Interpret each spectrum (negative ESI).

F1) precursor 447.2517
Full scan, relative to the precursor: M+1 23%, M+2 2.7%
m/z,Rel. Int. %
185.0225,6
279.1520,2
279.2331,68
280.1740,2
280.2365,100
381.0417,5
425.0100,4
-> Composition C22H40O7P-; not identified further. A better scan would help confirm this. RT = 100.1 min Energy setting: 35.

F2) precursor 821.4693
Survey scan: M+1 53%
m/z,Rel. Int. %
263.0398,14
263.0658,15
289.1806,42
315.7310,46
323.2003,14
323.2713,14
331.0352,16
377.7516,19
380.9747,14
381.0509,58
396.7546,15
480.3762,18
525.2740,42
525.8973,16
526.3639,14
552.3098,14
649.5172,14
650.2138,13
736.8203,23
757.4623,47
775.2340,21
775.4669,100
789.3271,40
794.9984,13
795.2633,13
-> Ion formula probably C44H69O14-. Some main peaks are unassigned, so the spectrum may be mixed. RT = 100.3 min Energy setting: 35.

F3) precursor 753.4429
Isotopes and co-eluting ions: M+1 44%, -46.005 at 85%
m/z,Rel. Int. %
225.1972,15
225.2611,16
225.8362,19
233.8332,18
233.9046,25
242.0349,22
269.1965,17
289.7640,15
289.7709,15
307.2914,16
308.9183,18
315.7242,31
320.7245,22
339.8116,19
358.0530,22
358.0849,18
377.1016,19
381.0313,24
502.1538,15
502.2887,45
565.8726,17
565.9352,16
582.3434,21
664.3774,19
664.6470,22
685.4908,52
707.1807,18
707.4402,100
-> Ion formula probably C40H65O13-. Some main peaks are unassigned, so the spectrum may be mixed. RT = 100.6 min Energy setting: 35.

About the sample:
Listed for the study as a whole: Petroselinum crispum, blank sample
Acquired on: LTQ-FT (Thermo Fisher Scientific)
This injection: cultivar: Paramount; tissue: shoot; organism: Petroselinum crispum; treatment: greenhouse grown
Title: LC-MS analysis of parsley
Repository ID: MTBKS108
